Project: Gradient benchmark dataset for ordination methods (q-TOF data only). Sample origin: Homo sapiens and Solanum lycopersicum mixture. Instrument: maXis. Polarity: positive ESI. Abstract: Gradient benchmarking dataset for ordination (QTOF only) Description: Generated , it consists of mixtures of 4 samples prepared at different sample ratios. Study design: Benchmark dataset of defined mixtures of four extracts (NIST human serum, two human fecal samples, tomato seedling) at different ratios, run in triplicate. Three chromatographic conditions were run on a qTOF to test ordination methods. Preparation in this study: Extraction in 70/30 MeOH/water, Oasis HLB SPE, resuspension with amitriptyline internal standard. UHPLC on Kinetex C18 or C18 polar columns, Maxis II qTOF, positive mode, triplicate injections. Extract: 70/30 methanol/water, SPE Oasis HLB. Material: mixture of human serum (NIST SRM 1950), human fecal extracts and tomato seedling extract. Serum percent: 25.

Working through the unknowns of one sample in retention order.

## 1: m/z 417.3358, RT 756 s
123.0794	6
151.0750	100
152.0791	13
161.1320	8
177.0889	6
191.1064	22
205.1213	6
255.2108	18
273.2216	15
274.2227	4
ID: Tentatively Tigogenin, CC1CCC2(OC1)OC1CC3C4CCC5CC(O)CCC5(C)C4CCC3(C)C1C2C or a related isomer (C27H44O3, [M+H]+). This scan alone may not settle the call. (p = 0.65).
Assigned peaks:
- 273.2216 C19H29O+
- 255.2108 C19H27+
- 205.1213 C13H17O2+
- 191.1064 C12H15O2+
- 161.1320 C12H17+
- 151.0750 C9H11O2+
- 123.0794 C8H11O+
Chance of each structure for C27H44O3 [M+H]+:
- Tigogenin, CC1CCC2(OC1)OC1CC3C4CCC5CC(O)CCC5(C)C4CCC3(C)C1C2C 0.31
- CC1CCC2(OC1)OC1CC3C4CCC5CCC(O)CC5(C)C4CCC3(C)C1C2C 0.17
- CC1CCC2(OC1)OC1CC3C4CCC5CCCCC5(C)C4CC(O)C3(C)C1C2C 0.06
- CC1=C(CCC(C)CO)OC2CC3C4CCC5CC(O)CCC5(C)C4CCC3(C)C12 0.04
- something else 0.42

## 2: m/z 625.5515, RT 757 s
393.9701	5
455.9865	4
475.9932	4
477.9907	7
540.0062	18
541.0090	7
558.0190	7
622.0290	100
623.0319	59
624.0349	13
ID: The ion is C37H73N2O5+. Much of the strong signal is not assigned to this ion.

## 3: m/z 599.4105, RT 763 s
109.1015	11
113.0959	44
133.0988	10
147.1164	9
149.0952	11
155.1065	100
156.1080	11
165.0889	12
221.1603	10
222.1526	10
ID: Fragments with one fitting formula: 147.1164 C11H15+, 109.1015 C8H13+.

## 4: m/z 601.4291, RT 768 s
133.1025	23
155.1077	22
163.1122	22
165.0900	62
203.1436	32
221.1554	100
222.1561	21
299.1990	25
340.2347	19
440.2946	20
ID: Fragments with one fitting formula: 163.1122 C11H15O+.

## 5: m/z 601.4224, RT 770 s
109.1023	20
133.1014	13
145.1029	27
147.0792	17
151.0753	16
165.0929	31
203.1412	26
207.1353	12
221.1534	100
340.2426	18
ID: Best ion formula, uncertain: C40H57O4+. This scan alone may not settle the call. (p = 0.86).
Assigned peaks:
- 221.1534 C14H21O2+
- 151.0753 C9H11O2+
- 133.1014 C10H13+

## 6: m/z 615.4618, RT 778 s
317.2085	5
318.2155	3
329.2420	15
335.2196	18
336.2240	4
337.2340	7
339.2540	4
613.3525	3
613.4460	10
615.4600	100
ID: Best ion formula, uncertain: C36H64NaO6+. This scan alone may not settle the call.

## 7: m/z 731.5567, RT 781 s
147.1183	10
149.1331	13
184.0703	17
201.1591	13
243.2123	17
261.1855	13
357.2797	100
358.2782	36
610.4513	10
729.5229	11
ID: Tentatively CCC=CCC=CCC=CCC=CCC=CCC=CCCCCC(=O)OC1CCC2(C)C(CCC3C2CC(O)C2(C)C(C(C)CCC(=O)O)CCC32)C1 or a related isomer (C48H74O5, [M+H]+). This scan alone may not settle the call. (p = 0.52).
Assigned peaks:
- 357.2797 C24H37O2+
- 261.1855 C17H25O2+
- 149.1331 C11H17+
Chance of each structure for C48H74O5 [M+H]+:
- CCC=CCC=CCC=CCC=CCC=CCC=CCCCCC(=O)OC1CCC2(C)C(CCC3C2CC(O)C2(C)C(C(C)CCC(=O)O)CCC32)C1 0.52
- something else 0.48

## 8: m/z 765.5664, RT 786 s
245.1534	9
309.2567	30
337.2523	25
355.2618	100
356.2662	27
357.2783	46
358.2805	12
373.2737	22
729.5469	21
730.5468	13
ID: Best ion formula, uncertain: C48H77O7+. (p = 0.51).
Assigned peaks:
- 729.5469 C48H73O5+
- 373.2737 C24H37O3+
- 357.2783 C24H37O2+
- 355.2618 C24H35O2+
- 337.2523 C24H33O+
- 309.2567 C23H33+
- 245.1534 C16H21O2+
Chance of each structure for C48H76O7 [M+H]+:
- CC(CCC(=O)OC1CCC2(C)C(CCC3C2CC(O)C2(C)C(C(C)CCC(=O)O)CCC32)C1)C1CCC2C3CCC4CC(O)CCC4(C)C3CC(=O)C12C 0.17
- something else 0.83

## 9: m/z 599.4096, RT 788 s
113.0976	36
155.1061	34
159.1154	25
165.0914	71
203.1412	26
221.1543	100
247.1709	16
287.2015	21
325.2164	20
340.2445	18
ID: Best ion formula, uncertain: C40H55O4+. Likely class: Prenol lipids. (p = 0.52).
Assigned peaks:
- 325.2164 C22H29O2+
- 287.2015 C19H27O2+
- 221.1543 C14H21O2+
- 165.0914 C10H13O2+
- 155.1061 C9H15O2+

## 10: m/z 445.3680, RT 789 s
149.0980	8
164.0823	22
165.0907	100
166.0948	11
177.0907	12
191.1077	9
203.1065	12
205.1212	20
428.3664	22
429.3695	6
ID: C29H49O3+; most likely C29H48O3 as [M+H]+. No structure assigned. Likely class: Prenol lipids. (p = 0.85).
Assigned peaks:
- 428.3664 C29H48O2+•
- 205.1212 C13H17O2+
- 203.1065 C13H15O2+
- 177.0907 C11H13O2+
- 165.0907 C10H13O2+
- 164.0823 C10H12O2+•
Chance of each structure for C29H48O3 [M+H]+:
- Cc1c(C)c2c(c(C)c1O)CC(=O)C(C)(CCCC(C)CCCC(C)CCCC(C)C)O2 0.17
- Cc1c(C)c2c(c(C)c1O)CCC(C)(CCCC(C)CCCC(C)CCCC1(C)CO1)O2 (in silico) 0.06
- something else 0.77

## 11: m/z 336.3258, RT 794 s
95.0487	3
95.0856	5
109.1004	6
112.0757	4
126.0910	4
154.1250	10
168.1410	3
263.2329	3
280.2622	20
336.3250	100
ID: A weak lead: FA 18:2 amide of isobutylamine, C22H41NO, [M+H]+. This scan alone may not settle the call. (p = 0.69).
Assigned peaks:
- 280.2622 C18H34NO+
- 126.0910 C7H12NO+
- 112.0757 C6H10NO+
- 109.1004 C8H13+
- 95.0856 C7H11+
- 95.0487 C6H7O+

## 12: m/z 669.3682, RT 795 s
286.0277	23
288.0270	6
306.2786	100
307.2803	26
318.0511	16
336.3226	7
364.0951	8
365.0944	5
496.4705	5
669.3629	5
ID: Best ion formula, uncertain: C38H54ClN2O6+. (p = 0.65).
Assigned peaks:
- 669.3629 C38H54ClN2O6+ (precursor)
- 318.0511 C16H13ClNO4+
- 306.2786 C20H36NO+
Chance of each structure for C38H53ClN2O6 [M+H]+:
- CCCCCC=CCC=CCCCCCCCC(=O)NCCOCc1nc(C)c(C(=O)OC)c(-c2ccccc2Cl)c1C(=O)OCC (in silico) 0.18
- something else 0.82

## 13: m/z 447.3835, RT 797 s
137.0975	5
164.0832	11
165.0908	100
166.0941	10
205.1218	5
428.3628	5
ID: Tentatively Cc1c(C)c2c(c(C)c1O)CCC(C)(CCCC(C)CC(O)CC(C)CCCC(C)C)O2 or a related isomer (C29H50O3, [M+H]+). Likely class: Prenol lipids. (p = 0.52).
Assigned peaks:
- 205.1218 C13H17O2+
- 165.0908 C10H13O2+
- 164.0832 C10H12O2+•
Chance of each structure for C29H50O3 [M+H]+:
- 13-hydroxy-alpha-tocopherol, Cc1c(C)c2c(c(C)c1O)CCC(C)(CCCC(C)CCCC(C)CCCC(C)CO)O2 0.30
- Cc1c(C)c2c(c(C)c1O)CCC(C)(CCCC(C)CC(O)CC(C)CCCC(C)C)O2 0.11
- Cc1c(C)c2c(c(C)c1O)CCC(C)(CCCC(C)CCCC(C)CCCC(C)(C)O)O2 0.06
- Tocopherylquinone, CC1=C(C)C(=O)C(CCC(C)(O)CCCC(C)CCCC(C)CCCC(C)C)=C(C)C1=O 0.03
- something else 0.50

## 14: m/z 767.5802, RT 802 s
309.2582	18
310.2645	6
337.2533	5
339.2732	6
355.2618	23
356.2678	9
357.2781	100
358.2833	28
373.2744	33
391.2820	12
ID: Tentatively CC(CCC(=O)OC1CCC2(C)C(C1)CC(O)C1C2CCC2(C)C(C(C)CCC(=O)O)CCC12)C1CCC2C3C(O)CC4CC(O)CCC4(C)C3CCC12C or a related isomer (C48H78O7, [M+H]+). Likely class: Steroids and steroid derivatives. (p = 0.52).
Assigned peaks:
- 391.2820 C24H39O4+
- 373.2744 C24H37O3+
- 357.2781 C24H37O2+
- 355.2618 C24H35O2+
- 337.2533 C24H33O+
- 309.2582 C23H33+
Chance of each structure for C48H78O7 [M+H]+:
- CC(CCC(=O)OC1CCC2(C)C(CCC3C2CC(O)C2(C)C(C(C)CCC(=O)O)CCC32)C1)C1CCC2C3CCC4CC(O)CCC4(C)C3CC(O)C12C 0.10
- CC(CCC(=O)OC1CCC2(C)C(C1)CC(O)C1C2CCC2(C)C(C(C)CCC(=O)O)CCC12)C1CCC2C3C(O)CC4CC(O)CCC4(C)C3CCC12C 0.10
- CC(CCC(=O)O)C1CCC2C3C(O)CC4CC(OC(=O)CCC(C)C5CCC6C7CCC8CC(O)CCC8(C)C7CC(O)C56C)CCC4(C)C3CCC12C 0.04
- CC(CCC(=O)OC1CCC2(C)C(CCC3C2CC(O)C2(C)C(C(C)CCC(=O)O)CCC32)C1)C1CCC2C3C(O)CC4CC(O)CCC4(C)C3CCC12C 0.03
- something else 0.73

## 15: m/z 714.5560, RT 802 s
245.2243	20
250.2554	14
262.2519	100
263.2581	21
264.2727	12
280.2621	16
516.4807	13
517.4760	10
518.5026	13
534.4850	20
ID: A weak lead: HexCer 34:2;O3, C40H75NO9, [M+H]+. This scan alone may not settle the call. (p = 0.80).
Assigned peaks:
- 534.4850 C34H64NO3+
- 517.4760 C38H61+
- 280.2621 C18H34NO+
- 262.2519 C18H32N+
